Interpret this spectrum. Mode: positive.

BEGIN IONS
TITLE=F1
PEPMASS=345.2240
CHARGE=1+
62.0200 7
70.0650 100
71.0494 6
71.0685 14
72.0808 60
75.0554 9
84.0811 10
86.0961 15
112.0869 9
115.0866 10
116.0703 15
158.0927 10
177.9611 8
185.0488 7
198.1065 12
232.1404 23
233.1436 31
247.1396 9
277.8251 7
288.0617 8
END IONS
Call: Ion C14H29N6O4+, likely [M+H]+ of C14H28N6O4; structure open. This scan alone may not settle the call. Retention time: 695 s. Energy setting: 50.
Peak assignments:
- 70.0650: C4H8N+
- 71.0494: C4H7O+
- 72.0808: C4H10N+
- 75.0554: C2H7N2O+
- 84.0811: C5H10N+
- 86.0961: C5H12N+
- 112.0869: C5H10N3+
- 115.0866: C5H11N2O+
- 116.0703: C5H10NO2+
- 158.0927: C6H12N3O2+
- 232.1404: C8H18N5O3+
- 247.1396: C9H19N4O4+ (loss of C5H10N2)

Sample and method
Acquired on: Thermo Orbitrap Exploris 240
Run type: pooled QC
This injection: material: Bacterial cells
Project: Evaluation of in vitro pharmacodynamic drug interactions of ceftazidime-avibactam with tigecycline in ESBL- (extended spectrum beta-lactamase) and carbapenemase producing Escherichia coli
